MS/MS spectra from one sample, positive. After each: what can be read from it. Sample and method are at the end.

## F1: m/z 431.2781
81.0698 <0.36> C6H9+
95.0854 <0.38> C7H11+
105.0696 <0.24> C8H9+
107.0854 <0.28> C8H11+
109.1010 <0.24> C8H13+
119.0853 <0.25> C9H11+
145.1008 <0.24> C11H13+
159.1166 <0.28> C12H15+
214.1070 <0.40>
269.1896 <1.00> C19H25O+
271.2051 <0.26> C19H27O+
355.2622 <0.40> C24H35O2+
412.2863 <0.29>
413.3008 <0.36>
Interpretation: C26H39O5+; most likely C26H38O5 as [M+H]+. No structure assigned. Elutes at 5.0 min.

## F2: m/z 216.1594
62.0602 <1.00> C2H8NO+
67.0543 <0.13> C5H7+
93.0698 <0.07> C7H9+
101.0232 <0.08> C4H5O3+
109.1011 <0.24> C8H13+
111.0803 <0.22> C7H11O+
139.0751 <0.37> C8H11O2+
156.0476 <0.09>
157.0857 <0.19> C8H13O3+
181.0855 <0.08>
198.0580 <0.10>
198.1486 <0.40> C11H20NO2+
199.1327 <0.19> C11H19O3+
216.1592 <0.19> C11H22NO3+ (precursor)
Interpretation: Ion formula probably C11H22NO3+. This scan alone may not settle the call. Elutes at 2.9 min.

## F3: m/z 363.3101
57.0701 <0.30> C4H9+
71.0854 <0.27> C5H11+
81.0698 <0.07> C6H9+
85.1010 <0.20> C6H13+
89.0595 <1.00>
102.0912 <0.22>
107.0700 <0.08> C4H11O3+
123.1166 <0.09> C9H15+
133.0857 <0.35>
151.0962 <0.09> C6H15O4+
177.1119 <0.07>
195.1224 <0.22> C8H19O5+
283.2621 <0.08> C18H35O2+
340.3197 <0.09>
Interpretation: Likely 3,6,9,12-Tetraoxatetracosan-1-ol, CCCCCCCCCCCCOCCOCCOCCOCCO or a close isomer (C20H42O5, [M+H]+). Likely class: Organooxygen compounds. Elutes at 7.3 min.
Ranked candidates for C20H42O5 [M+H]+: 3,6,9,12-Tetraoxatetracosan-1-ol, CCCCCCCCCCCCOCCOCCOCCOCCO: 0.86 | something else: 0.14

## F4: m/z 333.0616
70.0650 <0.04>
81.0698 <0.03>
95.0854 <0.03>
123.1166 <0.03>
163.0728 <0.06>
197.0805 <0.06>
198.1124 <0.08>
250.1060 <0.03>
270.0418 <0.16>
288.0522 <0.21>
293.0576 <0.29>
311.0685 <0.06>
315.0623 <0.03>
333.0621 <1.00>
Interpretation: Small ions: 123.1166 C9H15+, 95.0854 C7H11+, 81.0698 C6H9+, 70.0650 C4H8N+. Elutes at 3.8 min.

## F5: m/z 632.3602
197.0892 <0.01> C7H14N2NaO3+
301.1886 <0.01> C16H26N2NaO2+
310.1734 <0.01> C13H25N3NaO4+
346.2088 <0.01>
423.2566 <0.01> C19H36N4NaO5+
473.3088 <0.01>
532.3112 <0.01>
546.2875 <0.02> C25H41N5NaO7+
560.3027 <0.03> C26H43N5NaO7+
562.3555 <0.04> C27H49N5NaO6+
603.3505 <0.01>
604.3646 <0.02> C29H51N5NaO7+
614.3494 <0.02> C30H49N5NaO7+
632.3599 <1.00> C30H51N5NaO8+ (precursor)
Interpretation: C30H51N5NaO8+; most likely C30H51N5O8 as [M+Na]+. No structure assigned. This scan alone may not settle the call. Elutes at 5.1 min.

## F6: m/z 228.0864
58.0654 <0.30> C3H8N+
81.0697 <0.29> C6H9+
86.0963 <0.33>
109.0284 <0.32> C6H5O2+
109.1010 <0.30> C8H13+
114.0912 <1.00> C6H12NO+
116.1067 <0.34>
128.9506 <0.31>
150.0907 <0.32> C9H12NO+
153.0542 <0.30> C8H9O3+
163.9400 <0.71>
165.0891 <0.41>
181.9506 <0.58>
186.9559 <0.42>
Interpretation: Ion formula probably C10H14NO5+. This scan alone may not settle the call. Elutes at 2.6 min.

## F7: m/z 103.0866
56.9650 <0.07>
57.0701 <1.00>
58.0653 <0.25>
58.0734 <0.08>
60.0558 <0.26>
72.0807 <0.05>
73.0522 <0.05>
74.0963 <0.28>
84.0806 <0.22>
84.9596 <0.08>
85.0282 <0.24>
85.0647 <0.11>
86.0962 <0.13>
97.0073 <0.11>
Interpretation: The ion is C4H11N2O+. This scan alone may not settle the call. Elutes at 0.2 min.

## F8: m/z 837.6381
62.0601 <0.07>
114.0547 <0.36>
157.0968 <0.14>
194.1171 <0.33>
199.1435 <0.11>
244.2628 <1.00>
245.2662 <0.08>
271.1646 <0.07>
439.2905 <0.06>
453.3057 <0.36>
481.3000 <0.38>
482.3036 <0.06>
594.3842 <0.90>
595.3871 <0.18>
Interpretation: Small ions: 157.0968 C7H13N2O2+, 114.0547 C5H8NO2+, 62.0601 C2H8NO+. Elutes at 5.5 min.

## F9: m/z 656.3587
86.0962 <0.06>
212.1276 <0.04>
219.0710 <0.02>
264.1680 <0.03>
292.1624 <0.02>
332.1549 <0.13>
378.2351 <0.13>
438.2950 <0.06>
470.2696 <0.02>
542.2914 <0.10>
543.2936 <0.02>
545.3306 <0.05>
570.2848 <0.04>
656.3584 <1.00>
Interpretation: Small ions: 86.0962 C5H12N+. Elutes at 4.4 min.

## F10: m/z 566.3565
86.0962 <0.29> C5H12N+
146.9815 <0.93> C2H5NaO4P+
201.1634 <0.05> C15H21+
206.0549 <0.33> C5H14NNaO4P+
383.2913 <0.08>
507.2835 <1.00> C26H45NaO6P+
508.2869 <0.15>
566.3550 <0.44> C29H54NNaO6P+ (precursor)
Interpretation: Ion formula probably C29H54NNaO6P+. Another ion of the same compound would help confirm this. Elutes at 6.7 min.

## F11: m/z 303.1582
95.0489 <0.05> C6H7O+
113.0595 <1.00> C6H9O2+
181.0493 <0.08> C9H9O4+
248.1038 <0.10> C14H16O4+•
303.1580 <0.42> C18H23O4+ (precursor)
Interpretation: C18H23O4+; most likely C18H22O4 as [M+H]+. No structure assigned. Elutes at 7.9 min.
Ranked candidates for C18H22O4 [M+H]+: Solanapyrone A, COc1cc(C2C(C)C=CC3CCCCC32)oc(=O)c1C=O: 0.15 | prosolanapyrone III, CC=CC=CCCCCC=Cc1cc(OC)c(C=O)c(=O)o1: 0.10 | C=C1CCC(=C(C)C)CC1CC1=C(O)C(=O)C(OC)=CC1=O: 0.04 | something else: 0.71

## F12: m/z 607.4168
58.0652 <0.28> C3H8N+
100.1118 <0.74> C6H14N+
114.0547 <0.48> C5H8NO2+
155.0811 <0.76> C7H11N2O2+
157.0967 <0.79> C7H13N2O2+
183.1487 <0.35> C10H19N2O+
242.1857 <0.33> C12H24N3O2+
269.1489 <0.39> C13H21N2O4+
270.1801 <0.52> C13H24N3O3+
316.6691 <1.00>
317.1707 <0.65>
338.2432 <0.39> C18H32N3O3+
480.3196 <0.36> C29H42N3O3+
607.4257 <0.36>
Interpretation: The ion is C31H55N6O6+. Elutes at 5.4 min.

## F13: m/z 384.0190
72.9370 <0.36>
95.0490 <0.59> C6H7O+
102.0912 <0.37> C5H12NO+
139.0387 <0.42>
153.0884 <0.38> C7H14NaO2+
164.9305 <0.34>
180.9940 <0.32>
219.0770 <0.30>
220.0796 <0.50>
237.0867 <0.74>
238.0898 <1.00> C12H16NO2S+
254.9767 <0.48>
319.1287 <0.39>
343.0774 <0.47>
Interpretation: Ion formula probably C13H17NNaO5P2S+. Elutes at 2.9 min.

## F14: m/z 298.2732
67.0543 <0.09> C5H7+
69.0698 <0.09> C5H9+
71.0854 <0.06> C5H11+
81.0697 <0.15> C6H9+
83.0853 <0.08> C6H11+
95.0854 <0.14> C7H11+
97.1011 <0.07> C7H13+
109.1010 <0.10> C8H13+
206.0630 <0.07>
250.2520 <0.08> C17H32N+
252.0684 <0.17>
256.2628 <0.06> C16H34NO+
280.2629 <1.00> C18H34NO+
281.2665 <0.11>
Interpretation: C18H36NO2+; most likely C18H35NO2 as [M+H]+. No structure assigned. Elutes at 6.0 min.

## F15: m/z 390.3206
57.0701 <0.11> C4H9+
58.0653 <0.10> C3H8N+
71.0855 <0.15> C5H11+
86.0598 <0.48> C4H8NO+
88.0755 <0.16> C4H10NO+
90.0548 <0.10> C3H8NO2+
102.0548 <0.11> C4H8NO2+
132.0653 <0.90> C5H10NO3+
149.0230 <1.00>
167.0335 <0.12>
326.3045 <0.13> C20H40NO2+
344.3152 <0.10> C20H42NO3+
372.3091 <0.20> C21H42NO4+
390.3204 <0.84> C21H44NO5+ (precursor)
Interpretation: C21H44NO5+; most likely C21H43NO5 as [M+H]+. No structure assigned. Elutes at 6.1 min.

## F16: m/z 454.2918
282.2785 <1.00> C18H36NO+
283.2819 <0.11>
Interpretation: Likely GPNAE 16:0, CCCCCCCCCCCCCCCC(=O)NCCOP(=O)(O)OCC(O)CO or a close isomer (C21H44NO7P, [M+H]+). This scan alone may not settle the call. Elutes at 6.1 min.
Ranked candidates for C21H44NO7P [M+H]+: GPNAE 16:0, CCCCCCCCCCCCCCCC(=O)NCCOP(=O)(O)OCC(O)CO: 0.78 | something else: 0.22

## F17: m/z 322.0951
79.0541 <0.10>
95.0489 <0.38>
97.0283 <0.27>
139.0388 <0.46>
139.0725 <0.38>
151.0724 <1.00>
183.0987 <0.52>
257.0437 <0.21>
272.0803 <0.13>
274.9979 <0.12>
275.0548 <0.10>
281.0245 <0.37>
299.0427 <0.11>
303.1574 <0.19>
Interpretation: Ion formula probably C12H20NO7S+. This scan alone may not settle the call. Much of the strong signal is not assigned to this ion. Elutes at 0.7 min.

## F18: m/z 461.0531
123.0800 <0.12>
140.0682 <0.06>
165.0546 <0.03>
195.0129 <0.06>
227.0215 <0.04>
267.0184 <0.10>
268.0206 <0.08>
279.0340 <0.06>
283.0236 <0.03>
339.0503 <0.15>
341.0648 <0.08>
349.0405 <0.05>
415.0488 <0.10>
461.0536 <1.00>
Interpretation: Neutral losses: CH2O2 to 415.0488. Small ions: 123.0800 C8H11O+. Elutes at 2.6 min.

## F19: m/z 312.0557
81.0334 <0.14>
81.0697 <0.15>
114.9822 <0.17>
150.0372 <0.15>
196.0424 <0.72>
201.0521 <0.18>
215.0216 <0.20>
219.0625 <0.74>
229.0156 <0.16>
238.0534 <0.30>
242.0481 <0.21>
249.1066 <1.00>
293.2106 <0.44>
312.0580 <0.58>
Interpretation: Small ions: 81.0697 C6H9+, 81.0334 C5H5O+. Elutes at 2.6 min.

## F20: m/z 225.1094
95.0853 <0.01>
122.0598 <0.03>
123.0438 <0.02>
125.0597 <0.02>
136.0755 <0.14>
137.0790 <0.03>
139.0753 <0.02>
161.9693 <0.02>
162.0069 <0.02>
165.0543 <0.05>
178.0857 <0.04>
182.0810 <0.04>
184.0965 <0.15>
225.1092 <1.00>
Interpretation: C10H18NaO4+; most likely C10H18O4 as [M+Na]+. No structure assigned. Elutes at 1.0 min.

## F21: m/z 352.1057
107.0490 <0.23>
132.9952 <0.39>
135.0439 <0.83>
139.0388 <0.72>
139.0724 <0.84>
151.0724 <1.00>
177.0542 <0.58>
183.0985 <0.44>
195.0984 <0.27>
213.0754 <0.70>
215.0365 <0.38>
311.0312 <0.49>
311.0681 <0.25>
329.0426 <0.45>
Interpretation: Reads as calcium adduct ion (CaC15H22NO6+). Elutes at 0.7 min.

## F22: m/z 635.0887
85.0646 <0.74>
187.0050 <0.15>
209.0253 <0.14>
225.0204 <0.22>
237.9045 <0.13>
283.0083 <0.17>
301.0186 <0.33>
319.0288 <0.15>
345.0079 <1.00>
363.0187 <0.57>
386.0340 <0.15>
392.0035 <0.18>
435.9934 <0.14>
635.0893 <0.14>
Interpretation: Small ions: 85.0646 C5H9O+. Elutes at 3.2 min.

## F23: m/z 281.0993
56.9650 <0.13>
69.0698 <0.16> C5H9+
81.0697 <0.13> C6H9+
83.0853 <0.14> C6H11+
95.0490 <0.14> C6H7O+
95.0854 <0.13> C7H11+
97.1010 <0.16> C7H13+
109.1010 <0.08> C8H13+
121.0281 <0.11> C7H5O2+
161.0592 <0.08> C10H9O2+
208.0962 <0.09>
245.2260 <0.11>
258.0911 <0.11>
281.0991 <1.00> C12H18NaO6+ (precursor)
Interpretation: C12H18NaO6+; most likely C12H18O6 as [M+Na]+. No structure assigned. Elutes at 2.1 min.

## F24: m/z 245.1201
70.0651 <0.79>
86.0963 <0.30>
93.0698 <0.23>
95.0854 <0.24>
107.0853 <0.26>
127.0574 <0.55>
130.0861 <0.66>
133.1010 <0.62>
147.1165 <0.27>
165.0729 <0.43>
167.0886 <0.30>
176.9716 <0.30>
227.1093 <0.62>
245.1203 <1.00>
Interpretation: Neutral losses: H2O to 227.1093. Small ions: 107.0853 C8H11+, 95.0854 C7H11+, 93.0698 C7H9+. Elutes at 4.0 min.

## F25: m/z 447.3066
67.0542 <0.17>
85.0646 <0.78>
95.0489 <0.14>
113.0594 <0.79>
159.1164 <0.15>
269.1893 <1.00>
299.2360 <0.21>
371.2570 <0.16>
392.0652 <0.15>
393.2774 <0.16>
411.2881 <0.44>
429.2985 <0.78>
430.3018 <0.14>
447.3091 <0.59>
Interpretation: Small ions: 159.1164 C12H15+, 113.0594 C6H9O2+, 95.0489 C6H7O+, 85.0646 C5H9O+, 67.0542 C5H7+. Elutes at 5.5 min.

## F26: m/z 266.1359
81.0697 <0.01> C6H9+
83.0491 <0.01> C5H7O+
95.0855 <0.01> C7H11+
99.0439 <0.08> C5H7O2+
120.0806 <0.09> C8H10N+
139.0388 <0.04> C7H7O3+
139.0752 <0.02> C8H11O2+
152.0679 <0.04> C6H11NNaO2+
167.0699 <0.01> C9H11O3+
168.0778 <0.15>
169.0812 <0.02>
203.1065 <0.01>
225.1117 <0.02> C12H17O4+
266.1359 <1.00> C12H21NNaO4+ (precursor)
Interpretation: Ion formula probably C12H21NNaO4+. Another ion of the same compound would help confirm this. Elutes at 3.7 min.

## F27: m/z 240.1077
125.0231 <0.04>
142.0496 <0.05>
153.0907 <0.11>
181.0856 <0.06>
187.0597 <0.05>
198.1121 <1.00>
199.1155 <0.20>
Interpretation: Ion formula probably C8H18NO7+. The call may need more than this one scan. Much of the strong signal is not assigned to this ion. Elutes at 0.4 min.

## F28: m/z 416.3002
58.0653 <0.23>
102.0548 <0.13>
119.0854 <0.26> C9H11+
123.0802 <0.51> C8H11O+
134.0961 <0.19>
172.0601 <0.18> C7H10NO4+
195.0649 <1.00> C10H11O4+
200.0915 <0.24> C9H14NO4+
269.1382 <0.19>
325.2002 <0.20>
370.1144 <0.15>
376.3176 <0.22>
393.1311 <0.25>
398.2689 <0.29>
Interpretation: Ion formula probably C22H42NO6+. The call may need more than this one scan. Elutes at 8.1 min.

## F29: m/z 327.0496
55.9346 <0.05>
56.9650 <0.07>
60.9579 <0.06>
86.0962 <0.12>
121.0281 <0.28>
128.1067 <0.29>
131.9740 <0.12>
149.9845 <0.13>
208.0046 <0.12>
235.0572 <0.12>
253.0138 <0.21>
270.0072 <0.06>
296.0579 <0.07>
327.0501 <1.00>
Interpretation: Small ions: 86.0962 C5H12N+. Elutes at 2.1 min.

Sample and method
Species: Alternaria
Instrument: Q Exactive
Material: fungal culture extract
Extract: ethyl acetate
Time: 3 weeks
Method: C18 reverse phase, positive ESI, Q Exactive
Title: Chemical and Genetic Fungal Diversity
Keywords: LCMS, ALTERNARIA
